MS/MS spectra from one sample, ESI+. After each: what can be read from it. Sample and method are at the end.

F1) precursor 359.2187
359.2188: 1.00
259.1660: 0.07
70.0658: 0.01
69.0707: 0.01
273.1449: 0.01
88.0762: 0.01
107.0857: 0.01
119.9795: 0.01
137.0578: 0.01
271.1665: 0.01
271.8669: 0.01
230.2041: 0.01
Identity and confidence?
By mass alone: 107.0857 C8H11+, 88.0762 C4H10NO+, 70.0658 C4H8N+. Often a marker: 70.0658 (proline immonium); isomers are possible. CE 27.5.

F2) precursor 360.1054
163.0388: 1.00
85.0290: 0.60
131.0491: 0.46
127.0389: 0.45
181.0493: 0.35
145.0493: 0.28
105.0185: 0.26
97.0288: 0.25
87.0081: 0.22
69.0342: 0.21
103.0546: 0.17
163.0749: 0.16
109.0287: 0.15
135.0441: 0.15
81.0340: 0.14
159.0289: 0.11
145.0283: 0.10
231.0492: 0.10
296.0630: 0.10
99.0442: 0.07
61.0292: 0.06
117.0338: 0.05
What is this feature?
By mass alone: 159.0289 C6H7O5+, 127.0389 C6H7O3+, 109.0287 C6H5O2+, 105.0185 C3H5O4+, 103.0546 C8H7+, 99.0442 C5H7O2+, 97.0288 C5H5O2+, 87.0081 C3H3O3+, 85.0290 C4H5O2+, 81.0340 C5H5O+. Tentative formulas, best first: C16H19NNaO7+ 0.30. CE 27.5.

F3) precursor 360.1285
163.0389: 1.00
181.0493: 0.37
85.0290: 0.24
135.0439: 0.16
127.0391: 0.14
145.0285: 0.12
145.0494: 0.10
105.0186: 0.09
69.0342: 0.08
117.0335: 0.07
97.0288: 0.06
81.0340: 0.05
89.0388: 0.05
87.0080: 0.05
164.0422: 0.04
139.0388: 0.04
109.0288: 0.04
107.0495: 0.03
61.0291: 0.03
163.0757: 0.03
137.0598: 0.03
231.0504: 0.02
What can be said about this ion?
Likely Glucocaffeic acid, O=C(O)C=Cc1ccc(OC2OC(CO)C(O)C(O)C2O)c(O)c1 or a close isomer (C15H18O9, [M+NH4]+). Confidence 0.89. CE 27.5.
Ranked candidates for C15H18O9 [M+NH4]+: Glucocaffeic acid, O=C(O)C=Cc1ccc(OC2OC(CO)C(O)C(O)C2O)c(O)c1, p=0.22; Caffeic acid 3-glucoside, O=C(O)C=Cc1ccc(O)c(OC2OC(CO)C(O)C(O)C2O)c1, p=0.21; Caffeic acid hexoside, O=C(C=Cc1ccc(O)c(O)c1)OC1OC(CO)C(O)C(O)C1O, p=0.11; other, p=0.46
Peaks: 181.0493: C9H9O4+ loss of C6H13NO5; 163.0389: C9H7O3+ loss of C6H15NO6; 145.0494: C6H9O4+; 145.0285: C9H5O2+; 139.0388: C7H7O3+; 135.0439: C8H7O2+; 127.0391: C6H7O3+; 117.0335: C8H5O+; 105.0186: C3H5O4+; 97.0288: C5H5O2+; 89.0388: C7H5+; 87.0080: C3H3O3+; 85.0290: C4H5O2+; 81.0340: C5H5O+; 69.0342: C4H5O+
